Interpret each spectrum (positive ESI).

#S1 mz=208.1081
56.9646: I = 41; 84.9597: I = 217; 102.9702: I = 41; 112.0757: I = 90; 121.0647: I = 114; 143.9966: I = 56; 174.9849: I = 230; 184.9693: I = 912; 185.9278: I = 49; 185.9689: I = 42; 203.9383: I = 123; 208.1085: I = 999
By mass alone: 121.0647 C8H9O+, 112.0757 C6H10NO+. Elutes at 1.7 min.

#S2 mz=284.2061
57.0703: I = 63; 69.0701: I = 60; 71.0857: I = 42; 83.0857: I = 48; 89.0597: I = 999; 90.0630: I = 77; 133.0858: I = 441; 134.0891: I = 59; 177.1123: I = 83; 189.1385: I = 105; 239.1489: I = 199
[M+NH4]+ of C12H26O6; best candidate, uncertain: 3,6,9,12,15-Pentaoxaheptadecan-1-ol, CCOCCOCCOCCOCCOCCO. Estimated probability 0.51. Elutes at 1.6 min.
Structure candidates for C12H26O6 [M+NH4]+, most likely first: 3,6,9,12,15-Pentaoxaheptadecan-1-ol, CCOCCOCCOCCOCCOCCO: 51% | none of these: 49%
Assigned peaks: 239.1489 = C10H23O6+ (loss of C2H7N) | 89.0597 = C4H9O2+ | 83.0857 = C6H11+ | 71.0857 = C5H11+ | 69.0701 = C5H9+ | 57.0703 = C4H9+

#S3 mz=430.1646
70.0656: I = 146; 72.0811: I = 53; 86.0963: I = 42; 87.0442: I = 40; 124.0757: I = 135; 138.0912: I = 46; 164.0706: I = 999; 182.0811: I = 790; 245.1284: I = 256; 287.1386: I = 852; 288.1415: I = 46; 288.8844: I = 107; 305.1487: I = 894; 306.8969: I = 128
By mass alone: 124.0757 C7H10NO+, 72.0811 C4H10N+, 70.0656 C4H8N+. Tentative formulas, best first: C18H28N3O7S+ (87% of fragment height). Elutes at 1.6 min.

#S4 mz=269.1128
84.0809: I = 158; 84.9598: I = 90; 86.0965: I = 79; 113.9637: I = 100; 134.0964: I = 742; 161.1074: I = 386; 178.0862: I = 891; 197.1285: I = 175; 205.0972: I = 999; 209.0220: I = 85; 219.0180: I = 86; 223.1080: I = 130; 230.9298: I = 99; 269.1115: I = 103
Tentative composition C12H17N2O5+. Estimated probability 0.69. Elutes at 1.6 min.
Assigned peaks: 269.1115 = precursor | 223.1080 = C11H15N2O3+ (loss of CH2O2) | 205.0972 = C11H13N2O2+ (loss of CH2O2 + H2O) | 197.1285 = C10H17N2O2+ (loss of C2O3) | 178.0862 = C10H12NO2+ (loss of C2H5NO3) | 161.1074 = C10H13N2+ | 134.0964 = C9H12N+ | 86.0965 = C5H12N+ | 84.0809 = C5H10N+

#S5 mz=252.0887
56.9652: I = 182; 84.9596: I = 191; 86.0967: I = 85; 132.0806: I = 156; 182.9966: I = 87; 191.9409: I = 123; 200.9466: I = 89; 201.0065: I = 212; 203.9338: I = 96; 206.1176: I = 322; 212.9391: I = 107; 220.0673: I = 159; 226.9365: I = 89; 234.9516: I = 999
By mass alone: 132.0806 C9H10N+, 86.0967 C5H12N+. Elutes at 1.7 min.

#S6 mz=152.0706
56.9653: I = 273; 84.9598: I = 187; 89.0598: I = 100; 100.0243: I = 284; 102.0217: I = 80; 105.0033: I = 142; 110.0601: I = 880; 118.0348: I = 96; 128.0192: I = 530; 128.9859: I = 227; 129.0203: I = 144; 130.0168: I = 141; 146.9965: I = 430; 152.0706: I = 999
C8H10NO2+; most likely C8H9NO2 as [M+H]+. No structure assigned. Much of the strong signal is not assigned to this ion. Elutes at 1.7 min.

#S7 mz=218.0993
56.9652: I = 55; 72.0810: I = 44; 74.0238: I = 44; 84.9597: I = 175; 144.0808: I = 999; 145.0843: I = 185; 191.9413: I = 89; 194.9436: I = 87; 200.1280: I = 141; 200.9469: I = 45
By mass alone: 144.0808 C10H10N+. Tentative formulas, best first: C13H16NS+ (26% of fragment height). Elutes at 1.7 min.

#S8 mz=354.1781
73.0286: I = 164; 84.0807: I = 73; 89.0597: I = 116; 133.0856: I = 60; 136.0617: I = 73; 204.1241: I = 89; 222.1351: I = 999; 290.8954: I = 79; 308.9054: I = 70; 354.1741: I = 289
Mass differences fit C5H8O4 to 222.1351. By mass alone: 136.0617 C5H6N5+, 89.0597 C4H9O2+, 84.0807 C5H10N+, 73.0286 C3H5O2+. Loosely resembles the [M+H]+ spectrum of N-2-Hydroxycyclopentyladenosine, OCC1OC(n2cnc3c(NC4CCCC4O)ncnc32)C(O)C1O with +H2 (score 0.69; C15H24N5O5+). Elutes at 1.7 min.

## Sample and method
Sample origin: Homo sapiens
Acquired on: Q Exactive
Study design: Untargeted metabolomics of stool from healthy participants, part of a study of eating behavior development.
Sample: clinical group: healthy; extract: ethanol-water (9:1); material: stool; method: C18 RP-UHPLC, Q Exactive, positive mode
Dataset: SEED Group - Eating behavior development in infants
Tags: Metabolomics
Repository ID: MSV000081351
